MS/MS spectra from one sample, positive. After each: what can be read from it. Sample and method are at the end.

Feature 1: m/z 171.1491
171.1492 [8398] [C9H19N2O+ (precursor)], 159.1043 [704], 158.0967 [528], 150.0139 [3091], 149.9402 [1910], 148.9778 [435], 146.0949 [508], 146.0814 [2832], 145.1008 [417], 145.0885 [556], 132.0808 [3423], 132.0652 [499], 131.9297 [1060], 131.0852 [986], 122.0193 [2120], 118.0651 [979], 100.1122 [640] [C6H14N+ loss of C3H5NO], 90.9035 [787], 90.0746 [524], 89.0714 [9691] [C3H9N2O+ loss of C6H10], 88.9531 [444], 87.0444 [527], 83.0861 [2483] [C6H11+ loss of C3H8N2O], 72.0813 [427] [C4H10N+ loss of C5H9NO], 72.0450 [9999] [C3H6NO+ loss of C6H13N], 57.0705 [507] [C4H9+], 57.0342 [4956] [C3H5O+], 55.0549 [1481] [C4H7+]
-> Ion C9H19N2O+, likely [M+H]+ of C9H18N2O; structure open. Confidence 0.72. Eluted at 546 s.

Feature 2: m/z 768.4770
177.1121 [1239] [C8H17O4+], 133.0859 [3811] [C6H13O3+], 117.0913 [642] [C6H13O2+], 99.1171 [533] [C7H15+], 90.0632 [441], 89.0601 [9999] [C4H9O2+], 87.0445 [823] [C4H7O2+], 85.1017 [1709] [C6H13+], 73.0654 [1138] [C4H9O+], 71.0860 [2257] [C5H11+], 57.0706 [3122] [C4H9+]
-> Best ion formula, uncertain: C34H74NO15S+. Confidence 0.58. Eluted at 551 s.
Possible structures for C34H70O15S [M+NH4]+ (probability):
  CCCCCCCCCCCCOCCOCCOCCOCCOCCOCCOCCOCCOCCOCCOCCOS(=O)(=O)O, p=0.49
  something else, p=0.51

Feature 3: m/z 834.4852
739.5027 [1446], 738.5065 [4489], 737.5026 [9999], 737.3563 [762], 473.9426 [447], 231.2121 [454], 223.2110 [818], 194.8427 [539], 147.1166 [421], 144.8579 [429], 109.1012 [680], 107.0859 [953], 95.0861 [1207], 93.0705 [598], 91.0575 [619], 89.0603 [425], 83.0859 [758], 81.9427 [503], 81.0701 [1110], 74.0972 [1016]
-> By mass alone: 109.1012 C8H13+, 107.0859 C8H11+, 95.0861 C7H11+, 93.0705 C7H9+, 83.0859 C6H11+, 81.0701 C6H9+. Eluted at 556 s.

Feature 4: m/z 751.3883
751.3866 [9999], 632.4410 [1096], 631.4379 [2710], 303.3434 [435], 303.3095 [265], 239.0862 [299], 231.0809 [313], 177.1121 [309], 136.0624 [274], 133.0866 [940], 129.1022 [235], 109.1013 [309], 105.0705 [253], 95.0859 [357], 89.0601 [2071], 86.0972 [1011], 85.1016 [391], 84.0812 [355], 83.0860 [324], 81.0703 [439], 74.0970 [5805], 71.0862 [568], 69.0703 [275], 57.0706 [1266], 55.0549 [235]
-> By mass alone: 133.0866 C6H13O3+, 109.1013 C8H13+, 95.0859 C7H11+, 89.0601 C4H9O2+, 86.0972 C5H12N+, 85.1016 C6H13+, 84.0812 C5H10N+, 83.0860 C6H11+, 81.0703 C6H9+, 74.0970 C4H12N+, 71.0862 C5H11+. Commonly read as 133.0866 (polyethylene glycol unit), 89.0601 (polyethylene glycol unit), 86.0972 (leucine or isoleucine immonium), though other structures fit. Eluted at 555 s.

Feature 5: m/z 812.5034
216.9735 [815], 177.1118 [1144] [C8H17O4+], 133.0860 [3947] [C6H13O3+], 117.0912 [652] [C6H13O2+], 99.1170 [454] [C7H15+], 90.0635 [546], 89.0602 [9999] [C4H9O2+], 87.0447 [934] [C4H7O2+], 85.1017 [1872] [C6H13+], 73.0654 [1027] [C4H9O+], 71.0862 [2522] [C5H11+], 57.0706 [3261] [C4H9+]
-> [M+NH4]+ of C36H74O16S; a weak lead is CCCCCCCCCCCCOCCOCCOCCOCCOCCOCCOCCOCCOCCOCCOCCOCCOS(=O)(=O)O or something close to it. Confidence 0.52. Eluted at 553 s.
Possible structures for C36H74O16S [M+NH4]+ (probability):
  CCCCCCCCCCCCOCCOCCOCCOCCOCCOCCOCCOCCOCCOCCOCCOCCOS(=O)(=O)O, p=0.52
  something else, p=0.48

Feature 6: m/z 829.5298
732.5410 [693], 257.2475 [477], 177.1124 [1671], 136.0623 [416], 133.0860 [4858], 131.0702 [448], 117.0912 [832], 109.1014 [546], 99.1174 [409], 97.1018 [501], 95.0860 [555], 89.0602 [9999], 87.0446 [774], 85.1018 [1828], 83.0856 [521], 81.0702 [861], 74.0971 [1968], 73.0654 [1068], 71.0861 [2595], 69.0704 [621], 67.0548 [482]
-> By mass alone: 133.0860 C6H13O3+, 117.0912 C6H13O2+, 109.1014 C8H13+, 97.1018 C7H13+, 95.0860 C7H11+, 89.0602 C4H9O2+, 87.0446 C4H7O2+, 85.1018 C6H13+, 83.0856 C6H11+, 81.0702 C6H9+, 74.0971 C4H12N+, 73.0654 C4H9O+, 71.0861 C5H11+, 69.0704 C5H9+. Commonly read as 133.0860 (polyethylene glycol unit), 89.0602 (polyethylene glycol unit), though other structures fit. Eluted at 554 s.

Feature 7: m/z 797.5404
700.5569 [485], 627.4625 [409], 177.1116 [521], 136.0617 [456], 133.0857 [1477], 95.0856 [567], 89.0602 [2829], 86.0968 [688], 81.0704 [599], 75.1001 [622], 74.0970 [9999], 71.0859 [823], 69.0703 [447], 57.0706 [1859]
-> By mass alone: 95.0856 C7H11+, 89.0602 C4H9O2+, 86.0968 C5H12N+, 81.0704 C6H9+, 74.0970 C4H12N+, 71.0859 C5H11+. Commonly read as 89.0602 (polyethylene glycol unit), though other structures fit. Eluted at 551 s.

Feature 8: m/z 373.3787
312.3256 [3086], 303.3250 [899], 95.0860 [856] [C7H11+], 90.9771 [967], 88.0761 [1615] [C4H10NO+], 74.0970 [9999] [C4H12N+], 71.0861 [741] [C5H11+], 69.0706 [1020] [C5H9+], 57.0707 [994] [C4H9+]
-> Best ion formula, uncertain: C22H49N2O2+. This ion alone may not settle the call. Confidence 0.52. Eluted at 548 s.

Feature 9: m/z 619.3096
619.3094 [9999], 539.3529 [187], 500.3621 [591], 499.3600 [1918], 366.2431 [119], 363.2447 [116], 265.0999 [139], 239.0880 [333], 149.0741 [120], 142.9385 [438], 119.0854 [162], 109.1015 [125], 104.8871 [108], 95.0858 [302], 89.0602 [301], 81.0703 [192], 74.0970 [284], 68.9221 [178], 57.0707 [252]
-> By mass alone: 109.1015 C8H13+, 95.0858 C7H11+, 89.0602 C4H9O2+, 81.0703 C6H9+, 74.0970 C4H12N+. Commonly read as 89.0602 (polyethylene glycol unit), though other structures fit. Eluted at 554 s.

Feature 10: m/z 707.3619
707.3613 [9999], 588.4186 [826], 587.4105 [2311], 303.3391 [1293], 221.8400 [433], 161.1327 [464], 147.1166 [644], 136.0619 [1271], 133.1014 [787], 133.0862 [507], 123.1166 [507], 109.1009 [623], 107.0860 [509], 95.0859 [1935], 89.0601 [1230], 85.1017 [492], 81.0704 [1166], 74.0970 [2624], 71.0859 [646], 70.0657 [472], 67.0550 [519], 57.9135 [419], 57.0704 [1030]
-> By mass alone: 161.1327 C12H17+, 136.0619 C5H6N5+, 133.1014 C10H13+, 133.0862 C6H13O3+, 107.0860 C8H11+, 95.0859 C7H11+, 89.0601 C4H9O2+, 85.1017 C6H13+, 81.0704 C6H9+, 74.0970 C4H12N+, 71.0859 C5H11+, 70.0657 C4H8N+, 57.0704 C4H9+. Commonly read as 136.0619 (protonated adenine), 133.0862 (polyethylene glycol unit), 89.0601 (polyethylene glycol unit), though other structures fit. Eluted at 555 s.

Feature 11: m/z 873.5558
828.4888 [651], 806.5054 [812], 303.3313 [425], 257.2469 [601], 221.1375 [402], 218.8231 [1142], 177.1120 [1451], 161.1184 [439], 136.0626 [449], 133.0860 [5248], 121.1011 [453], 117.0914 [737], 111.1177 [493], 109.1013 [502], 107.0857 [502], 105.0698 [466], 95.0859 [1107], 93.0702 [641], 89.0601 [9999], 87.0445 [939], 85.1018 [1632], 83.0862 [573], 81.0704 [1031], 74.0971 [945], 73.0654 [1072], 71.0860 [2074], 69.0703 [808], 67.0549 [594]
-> By mass alone: 133.0860 C6H13O3+, 117.0914 C6H13O2+, 109.1013 C8H13+, 107.0857 C8H11+, 95.0859 C7H11+, 93.0702 C7H9+, 89.0601 C4H9O2+, 87.0445 C4H7O2+, 85.1018 C6H13+, 83.0862 C6H11+, 81.0704 C6H9+, 74.0971 C4H12N+, 73.0654 C4H9O+, 71.0860 C5H11+, 69.0703 C5H9+. Commonly read as 133.0860 (polyethylene glycol unit), 89.0601 (polyethylene glycol unit), though other structures fit. Eluted at 554 s.

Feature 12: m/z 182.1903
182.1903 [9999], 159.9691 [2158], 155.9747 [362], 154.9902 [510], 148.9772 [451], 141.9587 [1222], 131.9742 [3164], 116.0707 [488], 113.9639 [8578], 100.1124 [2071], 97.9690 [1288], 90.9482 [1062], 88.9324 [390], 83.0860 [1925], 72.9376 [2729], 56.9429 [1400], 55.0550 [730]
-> Best ion formula, uncertain: C12H24N+. Some main peaks are unassigned, so the spectrum may be mixed. Eluted at 544 s.

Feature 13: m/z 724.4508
177.1122 [1312] [C8H17O4+], 133.0860 [4170] [C6H13O3+], 117.0910 [563] [C6H13O2+], 89.0602 [9999] [C4H9O2+], 87.0445 [679] [C4H7O2+], 85.1017 [1915] [C6H13+], 73.0655 [817] [C4H9O+], 71.0861 [2761] [C5H11+], 57.0705 [3300] [C4H9+]
-> [M+NH4]+ of C32H66O14S; a weak lead is CCCCCCCCCCCCOCCOCCOCCOCCOCCOCCOCCOCCOCCOCCOS(=O)(=O)O or something close to it. Class: Organic sulfuric acids and derivatives. Confidence 0.60. Eluted at 554 s.
Possible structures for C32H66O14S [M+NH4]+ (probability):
  CCCCCCCCCCCCOCCOCCOCCOCCOCCOCCOCCOCCOCCOCCOS(=O)(=O)O, p=0.60
  something else, p=0.40

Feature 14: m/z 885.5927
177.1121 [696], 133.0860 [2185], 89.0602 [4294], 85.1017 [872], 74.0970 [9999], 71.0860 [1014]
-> By mass alone: 133.0860 C6H13O3+, 89.0602 C4H9O2+, 85.1017 C6H13+, 74.0970 C4H12N+, 71.0860 C5H11+. Commonly read as 133.0860 (polyethylene glycol unit), 89.0602 (polyethylene glycol unit), though other structures fit. Eluted at 552 s.

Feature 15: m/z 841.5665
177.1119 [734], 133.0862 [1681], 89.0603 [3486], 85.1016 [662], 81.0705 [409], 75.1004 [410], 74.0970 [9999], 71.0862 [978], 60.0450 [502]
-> By mass alone: 133.0862 C6H13O3+, 89.0603 C4H9O2+, 85.1016 C6H13+, 74.0970 C4H12N+, 71.0862 C5H11+, 60.0450 C2H6NO+. Commonly read as 133.0862 (polyethylene glycol unit), 89.0603 (polyethylene glycol unit), though other structures fit. Eluted at 551 s.

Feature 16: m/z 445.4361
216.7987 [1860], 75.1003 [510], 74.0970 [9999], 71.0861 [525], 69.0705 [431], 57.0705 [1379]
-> Ranked ion formulas (unconfirmed): C26H57N2O3+ (61% of fragment height). The first would be C26H56N2O3 as [M+H]+. Assuming C26H57N2O3+: fragment formulas: 74.0970 C4H12N+, 71.0861 C5H11+, 69.0705 C5H9+, 57.0705 C4H9+. Eluted at 553 s.

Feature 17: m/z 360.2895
133.1007 [409] [C10H13+], 93.0704 [619] [C7H9+], 90.9772 [1988], 75.1005 [522], 74.0970 [9999] [C4H12N+], 57.0705 [1296] [C4H9+]
-> Best ion formula, uncertain: C23H38NO2+. This scan alone may not settle the call. Confidence 0.78. Eluted at 545 s.

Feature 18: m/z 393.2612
393.2606 [9999] [C21H38NaO5+ (precursor)], 310.9398 [500], 237.2634 [438], 173.1328 [533] [C13H17+], 159.1171 [959] [C12H15+], 157.1016 [568] [C12H13+], 145.1007 [737] [C11H13+], 125.1066 [423], 123.1173 [532] [C9H15+], 119.0847 [547], 109.1014 [1050] [C8H13+], 107.0858 [959] [C8H11+], 99.0562 [484], 95.0857 [1649] [C7H11+], 93.0704 [587] [C7H9+], 89.0598 [476], 83.0857 [1059] [C6H11+], 81.0704 [1867] [C6H9+], 74.0970 [4323], 69.0704 [1871] [C5H9+], 57.0706 [1327] [C4H9+], 55.0548 [467] [C4H7+], 50.0009 [411]
-> Best ion formula, uncertain: C21H38NaO5+. This ion alone may not settle the call. Confidence 0.55. Eluted at 556 s.

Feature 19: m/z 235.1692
235.1690 [9999] [C15H23O2+ (precursor)], 213.0091 [227], 191.1433 [264] [C13H19O+ loss of C2H4O], 180.1100 [564], 179.1065 [4172] [C11H15O2+ (piece *c1cc(C=O)cc(C(C)(C)C)c1O)], 163.0746 [225], 131.0861 [235] [C10H11+], 123.0447 [264] [C7H7O2+], 121.1015 [532] [C9H13+], 119.0858 [264] [C9H11+], 109.1016 [367] [C8H13+], 95.0859 [453] [C7H11+], 93.0704 [269] [C7H9+], 85.0651 [254] [C5H9O+], 85.0286 [226] [C4H5O2+], 83.0860 [322] [C6H11+], 81.0702 [468] [C6H9+], 79.0547 [281] [C6H7+], 73.0288 [327] [C3H5O2+], 69.0703 [354] [C5H9+], 57.0705 [5605] [C4H9+ (piece *C(C)(C)C)], 55.0546 [229] [C4H7+]
-> Likely 3,5-Ditert-butyl-4-hydroxybenzaldehyde, CC(C)(C)c1cc(C=O)cc(C(C)(C)C)c1O (C15H22O2, [M+H]+). Confidence 0.83. Eluted at 544 s.
Possible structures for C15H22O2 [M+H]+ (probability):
  3,5-Ditert-butyl-4-hydroxybenzaldehyde, CC(C)(C)c1cc(C=O)cc(C(C)(C)C)c1O, p=0.83
  3,5-Di-tert-butylsalicylaldehyde, CC(C)(C)c1cc(C=O)c(O)c(C(C)(C)C)c1, p=0.06
  something else, p=0.11

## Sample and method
MS platform: Q Exactive HF
Run type: blank
Data set: Tuebingen Forest Soil Meta-Metabolome
Tags: Soil, Meta-Metabolome
